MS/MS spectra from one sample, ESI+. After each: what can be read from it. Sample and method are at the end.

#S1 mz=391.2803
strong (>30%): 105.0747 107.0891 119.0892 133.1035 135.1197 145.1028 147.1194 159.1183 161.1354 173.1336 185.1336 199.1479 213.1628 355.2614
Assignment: Composition C24H39O4+; not identified further. A better scan would help confirm this. RT 5.0 min.

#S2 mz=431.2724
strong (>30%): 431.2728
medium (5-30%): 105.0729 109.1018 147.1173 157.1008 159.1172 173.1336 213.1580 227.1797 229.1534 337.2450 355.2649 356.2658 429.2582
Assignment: By mass alone: 173.1336 C13H17+, 159.1172 C12H15+, 147.1173 C11H15+, 109.1018 C8H13+. RT 5.0 min.

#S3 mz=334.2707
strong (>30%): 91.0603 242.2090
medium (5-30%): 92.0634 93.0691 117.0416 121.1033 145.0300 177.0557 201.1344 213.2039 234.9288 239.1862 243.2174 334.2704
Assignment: Best ion formula, uncertain: C21H36NO2+. A better scan would help confirm this. Some main peaks are unassigned, so the spectrum may be mixed. RT 5.1 min.

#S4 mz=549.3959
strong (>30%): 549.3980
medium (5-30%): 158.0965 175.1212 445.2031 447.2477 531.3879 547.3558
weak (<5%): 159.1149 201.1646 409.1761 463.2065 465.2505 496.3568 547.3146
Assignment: Composition C30H53N4O5+; not identified further. A better scan would help confirm this. RT 5.1 min.

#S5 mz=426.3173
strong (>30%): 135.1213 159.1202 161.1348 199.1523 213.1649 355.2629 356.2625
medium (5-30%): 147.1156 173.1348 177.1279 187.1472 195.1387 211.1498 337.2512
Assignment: Composition C24H44NO5+; not identified further. Some main peaks are unassigned, so the spectrum may be mixed. RT 5.1 min.

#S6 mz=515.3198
strong (>30%): 112.1140 259.1799 [C16H23N2O+]
medium (5-30%): 93.0746 146.0985 150.0939 162.1137 [C7H16NO3+] 188.0722 [C11H10NO2+] 191.0702 [C11H11O3+] 211.1407 [C6H19N4O4+] 260.1859 287.1737 355.2493 443.3300 [C27H43N2O3+] 447.2441
Assignment: Best ion formula, uncertain: C28H43N4O5+. Confidence 0.80. RT 5.1 min.
Chance of each structure for C28H42N4O5 [M+H]+: 0.14 CC(C)CC1NCCN(C(Cc2ccccc2)C(=O)N2CCC(CC(N)=O)C2C(=O)OC(C)(C)C)C1=O; 0.86 other

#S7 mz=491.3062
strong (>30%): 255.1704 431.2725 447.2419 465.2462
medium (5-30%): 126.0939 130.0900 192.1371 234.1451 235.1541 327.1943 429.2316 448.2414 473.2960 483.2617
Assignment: Best ion formula, uncertain: C27H43N2O6+. A better scan would help confirm this. Some main peaks are unassigned, so the spectrum may be mixed. RT 5.1 min.

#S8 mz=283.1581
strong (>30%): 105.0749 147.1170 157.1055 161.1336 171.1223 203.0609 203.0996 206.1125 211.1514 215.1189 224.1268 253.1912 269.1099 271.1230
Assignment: By mass alone: 161.1336 C12H17+, 147.1170 C11H15+. RT 5.2 min.

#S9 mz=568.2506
strong (>30%): 429.2224 [C23H34NaO6+]
medium (5-30%): 97.1070 161.1380 247.1692 305.1213 345.2029 [C19H30NaO4+] 346.2031 385.2347 [C22H34NaO4+] 430.2267 431.2177 453.2559 465.2420 469.2825 [C25H41O8+] 488.2998 [C26H43NNaO6+]
Assignment: Likely formula C26H43NO9S ([M+Na]+, ion C26H43NNaO9S+). This ion alone may not settle the call. Confidence 0.80. RT 5.2 min.

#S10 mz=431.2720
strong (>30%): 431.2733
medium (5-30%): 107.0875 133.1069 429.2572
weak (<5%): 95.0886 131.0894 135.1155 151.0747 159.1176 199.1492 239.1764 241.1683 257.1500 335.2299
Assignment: By mass alone: 159.1176 C12H15+. RT 5.4 min.

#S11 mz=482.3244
strong (>30%): 147.1169 [C11H15+] 174.0990 199.1497 [C15H19+] 209.1326 [C16H17+] 213.1668 [C13H25S+] 227.1455 [C13H23OS+] 227.1821 [C14H27S+] 319.2399 335.1832 337.2513 [C24H33O+] 428.2911
medium (5-30%): 105.0731 [C5H13S+] 173.1334 [C13H17+] 185.1332 [C14H17+]
Assignment: Likely formula C27H47NO4S ([M+H]+, ion C27H48NO4S+). A better scan would help confirm this. Confidence 0.82. RT 5.5 min.
Chance of each structure for C27H47NO4S [M+H]+: 0.42 CSCCNC(=O)CCC(C)C1CCC2C3C(O)CC4CC(O)CCC4(C)C3CC(O)C12C; 0.08 CSCCNC(=O)CCC(C)C1CCC2C3C(O)C(O)C4CC(O)CCC4(C)C3CCC12C; 0.50 other

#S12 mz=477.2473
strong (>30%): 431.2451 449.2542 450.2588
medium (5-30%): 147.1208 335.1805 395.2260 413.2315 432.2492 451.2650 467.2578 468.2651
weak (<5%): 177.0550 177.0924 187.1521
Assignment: Losses from the precursor: CO to 449.2542, CH2O2 to 431.2451. RT 5.6 min.

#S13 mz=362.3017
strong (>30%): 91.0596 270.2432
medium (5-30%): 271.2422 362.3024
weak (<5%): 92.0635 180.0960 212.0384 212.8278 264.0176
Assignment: Best ion formula, uncertain: C23H40NO2+. A better scan would help confirm this. RT 5.6 min.

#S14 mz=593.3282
strong (>30%): 180.1033 [C10H14NO2+] 303.1699 [C17H23N2O3+]
medium (5-30%): 124.0798 181.1062 304.1718 343.1651 [C19H23N2O4+] 457.2542
weak (<5%): 162.0571 337.2453 344.1673 [C23H22NO2+] 462.2715 468.2452
Assignment: [M+H]+ of C33H44N4O6; best candidate, uncertain: Urobilinogen, CCC1=C(C)C(Cc2[nH]c(Cc3[nH]c(CC4NC(=O)C(C)=C4CC)c(C)c3CCC(=O)O)c(CCC(=O)O)c2C)NC1=O. Class: Tetrapyrroles and derivatives. Confidence 0.62. RT 5.6 min.
Chance of each structure for C33H44N4O6 [M+H]+: 0.62 Urobilinogen, CCC1=C(C)C(Cc2[nH]c(Cc3[nH]c(CC4NC(=O)C(C)=C4CC)c(C)c3CCC(=O)O)c(CCC(=O)O)c2C)NC1=O; 0.06 CCC1=C(C)C(Cc2[nH]c(Cc3[nH]c(CC4NC(=O)C(CC)=C4C)c(C)c3CCC(=O)O)c(CCC(=O)O)c2C)NC1=O; 0.32 other

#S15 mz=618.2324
strong (>30%): 230.0436
medium (5-30%): 148.0059 [C4H6NO3S+] 162.0571 190.0515 208.0627 [C7H14NO4S+] 231.0464 395.2609 502.2318 [C24H40NO6S2+] 503.2683 518.2516 529.1436 540.0068
weak (<5%): 163.0645 475.9881
Assignment: Best ion formula, uncertain: C26H45NNaO10S2+. A better scan would help confirm this. Confidence 0.79. RT 5.7 min.

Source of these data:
Species: Mus musculus
Mass spectrometer: maXis 4G
Sample: extract: methanol-water (7:3); material: feces; treatment: PLT bile acid gavage
Project: Bile acids gavage experiment
Accession: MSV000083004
